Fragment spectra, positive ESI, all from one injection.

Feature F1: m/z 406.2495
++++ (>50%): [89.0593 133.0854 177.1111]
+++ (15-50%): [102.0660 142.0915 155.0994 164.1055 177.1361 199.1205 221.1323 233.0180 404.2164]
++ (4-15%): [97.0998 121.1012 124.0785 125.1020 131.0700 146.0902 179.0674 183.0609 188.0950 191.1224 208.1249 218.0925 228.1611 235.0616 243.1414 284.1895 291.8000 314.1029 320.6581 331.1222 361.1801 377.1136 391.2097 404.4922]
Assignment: Fragments with one fitting formula: 121.1012 C9H13+, 97.0998 C7H13+, 89.0593 C4H9O2+. Retention time: 3.4 min.

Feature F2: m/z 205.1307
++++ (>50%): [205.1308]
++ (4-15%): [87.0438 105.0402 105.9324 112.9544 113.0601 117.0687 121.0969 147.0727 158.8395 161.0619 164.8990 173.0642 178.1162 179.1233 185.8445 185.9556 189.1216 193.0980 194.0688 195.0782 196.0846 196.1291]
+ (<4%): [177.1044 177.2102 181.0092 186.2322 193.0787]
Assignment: Ion formula C10H18N2NaO+; adduct and structure open. This ion alone may not settle the call. Retention time: 3.5 min.

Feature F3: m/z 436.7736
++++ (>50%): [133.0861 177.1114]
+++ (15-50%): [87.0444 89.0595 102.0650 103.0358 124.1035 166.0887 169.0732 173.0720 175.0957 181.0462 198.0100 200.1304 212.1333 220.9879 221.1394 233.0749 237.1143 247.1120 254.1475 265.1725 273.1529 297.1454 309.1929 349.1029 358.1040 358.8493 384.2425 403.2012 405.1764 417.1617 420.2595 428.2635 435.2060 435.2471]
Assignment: Fragments with one fitting formula: 133.0861 C6H13O3+, 102.0650 C3H8N3O+, 89.0595 C4H9O2+, 87.0444 C4H7O2+. Retention time: 3.5 min.

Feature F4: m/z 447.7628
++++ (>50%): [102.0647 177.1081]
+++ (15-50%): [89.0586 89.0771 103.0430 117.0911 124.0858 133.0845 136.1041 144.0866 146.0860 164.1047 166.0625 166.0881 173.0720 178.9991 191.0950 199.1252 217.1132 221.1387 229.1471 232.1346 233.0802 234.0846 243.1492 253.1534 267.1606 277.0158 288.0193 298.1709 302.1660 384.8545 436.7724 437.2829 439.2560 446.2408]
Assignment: Fragments with one fitting formula: 117.0911 C6H13O2+, 89.0586 C4H9O2+. Retention time: 3.5 min.

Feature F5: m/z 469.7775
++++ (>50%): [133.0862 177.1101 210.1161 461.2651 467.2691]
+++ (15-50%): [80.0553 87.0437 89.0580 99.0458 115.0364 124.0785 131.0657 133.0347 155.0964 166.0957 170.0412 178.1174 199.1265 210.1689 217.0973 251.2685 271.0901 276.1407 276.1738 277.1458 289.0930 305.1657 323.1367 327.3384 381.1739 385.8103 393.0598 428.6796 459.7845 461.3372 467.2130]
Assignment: Fragments with one fitting formula: 133.0862 C6H13O3+, 87.0437 C4H7O2+. Retention time: 3.5 min.

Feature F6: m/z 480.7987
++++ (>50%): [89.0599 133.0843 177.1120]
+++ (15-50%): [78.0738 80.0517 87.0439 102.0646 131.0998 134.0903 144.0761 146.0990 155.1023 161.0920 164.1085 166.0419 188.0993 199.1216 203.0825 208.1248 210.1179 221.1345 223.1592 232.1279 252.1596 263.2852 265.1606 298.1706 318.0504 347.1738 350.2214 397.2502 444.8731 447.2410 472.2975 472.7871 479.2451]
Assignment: Fragments with one fitting formula: 89.0599 C4H9O2+, 87.0439 C4H7O2+. Retention time: 3.5 min.

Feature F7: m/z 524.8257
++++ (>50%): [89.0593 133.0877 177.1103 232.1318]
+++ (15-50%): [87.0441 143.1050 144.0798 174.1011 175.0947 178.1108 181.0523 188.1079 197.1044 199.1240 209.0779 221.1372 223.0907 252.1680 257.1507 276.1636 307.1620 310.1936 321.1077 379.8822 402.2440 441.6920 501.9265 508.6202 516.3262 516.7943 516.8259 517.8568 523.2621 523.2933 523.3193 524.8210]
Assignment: Fragments with one fitting formula: 144.0798 C10H10N+, 89.0593 C4H9O2+, 87.0441 C4H7O2+. Retention time: 3.6 min.

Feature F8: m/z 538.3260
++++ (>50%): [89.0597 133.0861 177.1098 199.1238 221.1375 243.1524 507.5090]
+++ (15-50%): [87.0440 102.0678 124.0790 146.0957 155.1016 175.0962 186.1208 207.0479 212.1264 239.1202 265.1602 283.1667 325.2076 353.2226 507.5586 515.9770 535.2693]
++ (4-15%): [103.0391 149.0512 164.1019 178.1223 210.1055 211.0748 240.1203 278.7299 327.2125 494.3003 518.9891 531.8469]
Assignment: Fragments with one fitting formula: 146.0957 C10H12N+, 133.0861 C6H13O3+, 103.0391 C4H7O3+, 89.0597 C4H9O2+, 87.0440 C4H7O2+. Retention time: 3.7 min.

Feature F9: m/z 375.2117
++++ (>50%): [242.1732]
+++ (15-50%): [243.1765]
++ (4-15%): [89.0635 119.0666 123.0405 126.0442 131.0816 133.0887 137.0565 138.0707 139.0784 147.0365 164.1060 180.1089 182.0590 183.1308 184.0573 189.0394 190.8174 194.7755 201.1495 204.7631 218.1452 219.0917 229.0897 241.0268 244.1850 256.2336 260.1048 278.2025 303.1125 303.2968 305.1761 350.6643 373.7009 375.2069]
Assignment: Best ion formula, uncertain: C17H31N2O7+. Confidence 0.60. Retention time: 3.7 min.
Annotated peaks: 242.1732 C13H24NO3+; 189.0394 C7H9O6+; 182.0590 C12H8NO+; 164.1060 C10H14NO+; 131.0816 C5H11N2O2+; 123.0405 C2H7N2O4+
Ranked candidates for C17H30N2O7 [M+H]+: 0.11 CCCCCCCCC(=O)N(CCN(CC(=O)O)CC(=O)O)CC(=O)O; 0.09 CC(C)CCCCCC(=O)N(CCN(CC(=O)O)CC(=O)O)CC(=O)O; 0.80 something else

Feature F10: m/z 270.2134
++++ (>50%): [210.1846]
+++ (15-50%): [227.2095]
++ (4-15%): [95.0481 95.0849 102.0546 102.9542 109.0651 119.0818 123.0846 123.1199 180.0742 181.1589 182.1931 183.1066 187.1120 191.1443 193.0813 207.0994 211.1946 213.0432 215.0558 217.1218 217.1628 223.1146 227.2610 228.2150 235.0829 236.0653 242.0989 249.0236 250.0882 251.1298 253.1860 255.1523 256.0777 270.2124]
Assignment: Losses from the precursor: NH3 to 253.1860. Retention time: 3.7 min.

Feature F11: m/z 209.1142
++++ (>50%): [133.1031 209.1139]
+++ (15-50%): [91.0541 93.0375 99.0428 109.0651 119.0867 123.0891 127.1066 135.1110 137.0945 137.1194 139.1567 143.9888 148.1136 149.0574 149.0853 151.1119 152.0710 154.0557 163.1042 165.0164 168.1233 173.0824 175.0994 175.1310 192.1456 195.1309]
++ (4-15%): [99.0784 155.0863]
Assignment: Unassigned. Retention time: 3.8 min.

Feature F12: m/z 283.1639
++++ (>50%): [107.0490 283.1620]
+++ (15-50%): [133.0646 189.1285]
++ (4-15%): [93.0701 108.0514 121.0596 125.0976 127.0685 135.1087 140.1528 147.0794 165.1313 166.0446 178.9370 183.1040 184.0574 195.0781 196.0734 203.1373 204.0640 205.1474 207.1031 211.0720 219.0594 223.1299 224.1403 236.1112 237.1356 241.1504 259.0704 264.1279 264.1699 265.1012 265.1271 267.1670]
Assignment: Ranked ion formulas (unconfirmed): C14H23N2O4+, score 0.11. Fragments with one fitting formula: 93.0701 C7H9+. Retention time: 3.8 min.

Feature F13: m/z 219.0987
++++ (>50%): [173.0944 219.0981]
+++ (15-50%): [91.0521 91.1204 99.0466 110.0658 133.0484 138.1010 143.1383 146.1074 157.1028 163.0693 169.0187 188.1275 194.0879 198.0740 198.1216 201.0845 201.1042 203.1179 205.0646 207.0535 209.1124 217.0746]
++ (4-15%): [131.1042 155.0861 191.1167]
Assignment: Losses from the precursor: CH2O2 to 173.0944. Retention time: 3.8 min.

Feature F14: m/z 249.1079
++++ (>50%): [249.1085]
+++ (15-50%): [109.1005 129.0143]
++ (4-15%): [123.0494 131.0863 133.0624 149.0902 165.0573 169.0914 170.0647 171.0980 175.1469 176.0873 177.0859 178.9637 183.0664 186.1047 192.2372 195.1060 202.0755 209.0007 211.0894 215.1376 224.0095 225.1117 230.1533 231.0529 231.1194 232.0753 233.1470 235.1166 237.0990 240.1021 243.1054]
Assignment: Best ion formula, uncertain: C12H18NaO4+. A better scan would help confirm this. Retention time: 3.9 min.

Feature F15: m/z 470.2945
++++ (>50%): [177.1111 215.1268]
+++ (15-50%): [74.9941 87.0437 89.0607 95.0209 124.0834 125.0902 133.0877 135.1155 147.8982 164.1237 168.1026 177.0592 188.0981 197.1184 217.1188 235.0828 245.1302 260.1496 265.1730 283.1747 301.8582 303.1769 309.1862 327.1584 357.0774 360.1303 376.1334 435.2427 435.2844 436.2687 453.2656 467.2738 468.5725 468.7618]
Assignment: Fragments with one fitting formula: 168.1026 C9H14NO2+, 87.0437 C4H7O2+. Retention time: 3.9 min.

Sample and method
Species: Homo sapiens
Acquired on: maXis
Extract: ethanol-water (1:1)
Method: C18 reverse phase, ESI positive, maXis Impact HD
Clinical group: healthy
Material: skin swab, palm
Dataset: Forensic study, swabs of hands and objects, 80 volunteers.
